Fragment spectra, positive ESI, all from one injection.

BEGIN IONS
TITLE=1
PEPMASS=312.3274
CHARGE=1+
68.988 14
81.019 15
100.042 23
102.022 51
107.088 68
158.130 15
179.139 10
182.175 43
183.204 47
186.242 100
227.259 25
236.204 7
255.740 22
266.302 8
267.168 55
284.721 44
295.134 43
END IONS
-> Best ion formula, uncertain: C20H42NO+. This scan alone may not settle the call. Some main peaks are unassigned, so the spectrum may be mixed. Retention time: 572 s.

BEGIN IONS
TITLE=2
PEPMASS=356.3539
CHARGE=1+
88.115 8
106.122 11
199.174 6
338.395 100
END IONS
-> Best ion formula, uncertain: C22H46NO2+. Some main peaks are unassigned, so the spectrum may be mixed. Retention time: 576 s.

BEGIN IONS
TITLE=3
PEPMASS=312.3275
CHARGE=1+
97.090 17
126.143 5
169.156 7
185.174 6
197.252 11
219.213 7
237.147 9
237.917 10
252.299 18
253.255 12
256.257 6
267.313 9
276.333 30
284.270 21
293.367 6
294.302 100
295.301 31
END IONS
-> Best ion formula, uncertain: C20H42NO+. Some main peaks are unassigned, so the spectrum may be mixed. Retention time: 562 s.

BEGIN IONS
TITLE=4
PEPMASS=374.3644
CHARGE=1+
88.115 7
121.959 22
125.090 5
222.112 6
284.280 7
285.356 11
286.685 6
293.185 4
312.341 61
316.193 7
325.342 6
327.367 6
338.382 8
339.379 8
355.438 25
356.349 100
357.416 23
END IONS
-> Best ion formula, uncertain: C22H48NO3+. Retention time: 563 s.

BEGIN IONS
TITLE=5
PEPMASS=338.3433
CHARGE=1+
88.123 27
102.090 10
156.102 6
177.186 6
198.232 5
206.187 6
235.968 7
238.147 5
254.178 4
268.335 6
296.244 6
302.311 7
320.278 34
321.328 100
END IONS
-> Best ion formula, uncertain: C22H44NO+. This scan alone may not settle the call. Some main peaks are unassigned, so the spectrum may be mixed. Retention time: 579 s.

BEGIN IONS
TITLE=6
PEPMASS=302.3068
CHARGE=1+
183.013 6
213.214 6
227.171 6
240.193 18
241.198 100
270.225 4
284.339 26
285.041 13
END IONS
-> The ion is C18H40NO2+. Some main peaks are unassigned, so the spectrum may be mixed. Retention time: 560 s.

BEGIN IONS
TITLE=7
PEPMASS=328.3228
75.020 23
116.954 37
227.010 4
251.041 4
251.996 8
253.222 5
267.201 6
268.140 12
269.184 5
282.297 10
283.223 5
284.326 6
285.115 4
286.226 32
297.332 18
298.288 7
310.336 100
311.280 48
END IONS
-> Best ion formula, uncertain: C20H42NO2+. Some main peaks are unassigned, so the spectrum may be mixed. Retention time: 557 s.

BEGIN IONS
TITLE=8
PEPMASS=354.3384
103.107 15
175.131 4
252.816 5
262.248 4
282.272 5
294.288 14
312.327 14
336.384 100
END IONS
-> Best ion formula, uncertain: C22H44NO2+. Some main peaks are unassigned, so the spectrum may be mixed. Retention time: 574 s.

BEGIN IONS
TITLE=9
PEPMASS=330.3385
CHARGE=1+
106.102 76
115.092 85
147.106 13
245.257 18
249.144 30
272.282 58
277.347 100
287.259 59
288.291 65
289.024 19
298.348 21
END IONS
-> Best ion formula, uncertain: C20H44NO2+. Some main peaks are unassigned, so the spectrum may be mixed. Retention time: 584 s.

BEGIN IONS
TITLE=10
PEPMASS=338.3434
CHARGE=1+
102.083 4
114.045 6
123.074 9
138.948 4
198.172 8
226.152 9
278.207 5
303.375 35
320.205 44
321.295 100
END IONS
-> Best ion formula, uncertain: C22H44NO+. This scan alone may not settle the call. Some main peaks are unassigned, so the spectrum may be mixed. Retention time: 569 s.

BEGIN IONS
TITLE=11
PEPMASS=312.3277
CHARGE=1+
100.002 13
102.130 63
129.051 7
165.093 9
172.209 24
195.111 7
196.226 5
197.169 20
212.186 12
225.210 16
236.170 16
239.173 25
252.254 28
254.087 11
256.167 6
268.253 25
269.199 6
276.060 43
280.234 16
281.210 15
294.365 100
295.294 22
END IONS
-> Best ion formula, uncertain: C20H42NO+. This scan alone may not settle the call. Some main peaks are unassigned, so the spectrum may be mixed. Retention time: 582 s.

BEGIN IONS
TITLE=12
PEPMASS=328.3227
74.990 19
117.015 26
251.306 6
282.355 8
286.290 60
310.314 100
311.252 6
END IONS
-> The ion is C20H42NO2+. Some main peaks are unassigned, so the spectrum may be mixed. Retention time: 578 s.

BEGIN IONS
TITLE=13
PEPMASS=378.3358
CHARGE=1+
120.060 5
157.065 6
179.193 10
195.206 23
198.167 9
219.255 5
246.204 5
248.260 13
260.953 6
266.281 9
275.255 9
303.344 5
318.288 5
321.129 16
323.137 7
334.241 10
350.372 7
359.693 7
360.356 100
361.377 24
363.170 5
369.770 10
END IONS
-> Best ion formula, uncertain: C22H45NNaO2+. Another ion of the same compound would help confirm this. Some main peaks are unassigned, so the spectrum may be mixed. Retention time: 580 s.

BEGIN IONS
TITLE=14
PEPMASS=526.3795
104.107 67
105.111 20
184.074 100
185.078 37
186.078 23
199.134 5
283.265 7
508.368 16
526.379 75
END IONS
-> The ion is C26H55NO7P+. Class: Glycerophospholipids. What was isolated is the M+2 isotope of that ion. Confidence 0.94. Retention time: 559 s.

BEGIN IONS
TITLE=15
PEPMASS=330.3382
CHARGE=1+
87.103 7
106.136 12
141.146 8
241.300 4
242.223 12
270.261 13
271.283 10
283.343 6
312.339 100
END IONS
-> Best ion formula, uncertain: C20H44NO2+. Some main peaks are unassigned, so the spectrum may be mixed. Retention time: 564 s.

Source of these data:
Species: Homo sapiens
Acquired on: LTQ Orbitrap Velos
Study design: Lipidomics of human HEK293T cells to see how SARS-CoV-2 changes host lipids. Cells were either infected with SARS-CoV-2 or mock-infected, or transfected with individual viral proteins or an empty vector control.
Sample: strain: HEK293T; treatment: viral protein NSP7 plasmid; time: 48 h; material: cells
Study: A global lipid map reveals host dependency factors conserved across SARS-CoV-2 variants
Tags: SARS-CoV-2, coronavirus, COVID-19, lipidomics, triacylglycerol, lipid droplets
